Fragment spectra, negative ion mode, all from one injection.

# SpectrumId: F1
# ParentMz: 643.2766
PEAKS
(59.0138, 0.09) = C2H3O2-
(71.0139, 0.05) = C3H3O2-
(89.0244, 0.04) = C3H5O3-
(97.0296, 0.05) = C5H5O2-
(109.0296, 0.08) = C6H5O2-
(121.0296, 0.04) = C7H5O2-
(122.0376, 0.09) = C7H6O2-•
(123.0454, 0.06) = C7H7O2-
(137.0245, 0.26) = C7H5O3-
(164.0118, 0.04)
(165.0194, 0.38) = C8H5O4-
(203.0712, 0.06) = C12H11O3-
(205.0507, 0.09) = C11H9O4-
(643.2762, 1.00) = precursor
//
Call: Likely formula C34H44O12 ([M-H]-, ion C34H43O12-). Energy setting: 27.5.

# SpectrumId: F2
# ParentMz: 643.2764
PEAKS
(59.0139, 0.10) = C2H3O2-
(71.0139, 0.06) = C3H3O2-
(89.0246, 0.04) = C3H5O3-
(97.0297, 0.05) = C5H5O2-
(109.0297, 0.07) = C6H5O2-
(122.0377, 0.09) = C7H6O2-•
(123.0455, 0.06) = C7H7O2-
(137.0246, 0.24) = C7H5O3-
(161.0610, 0.04) = C10H9O2-
(165.0194, 0.37) = C8H5O4-
(179.0350, 0.05) = C9H7O4-
(203.0714, 0.07) = C12H11O3-
(205.0506, 0.09) = C11H9O4-
(643.2765, 1.00) = precursor
//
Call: Likely formula C34H44O12 ([M-H]-, ion C34H43O12-). Energy setting: 27.5.

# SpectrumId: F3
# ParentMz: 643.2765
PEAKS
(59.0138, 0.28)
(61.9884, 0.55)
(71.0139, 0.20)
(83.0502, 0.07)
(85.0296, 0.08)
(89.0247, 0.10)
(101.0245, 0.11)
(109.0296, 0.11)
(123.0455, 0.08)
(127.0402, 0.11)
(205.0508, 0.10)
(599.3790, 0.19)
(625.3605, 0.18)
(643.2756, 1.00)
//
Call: Fragments with one fitting formula: 127.0402 C6H7O3-, 123.0455 C7H7O2-, 109.0296 C6H5O2-, 101.0245 C4H5O3-, 89.0247 C3H5O3-, 85.0296 C4H5O2-, 83.0502 C5H7O-, 71.0139 C3H3O2-, 59.0138 C2H3O2-. Commonly read as 89.0247 (lactate), though other structures fit. Energy setting: 27.5.

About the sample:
Study organism: Laurus nobilis
Acquired on: Q Exactive
Project: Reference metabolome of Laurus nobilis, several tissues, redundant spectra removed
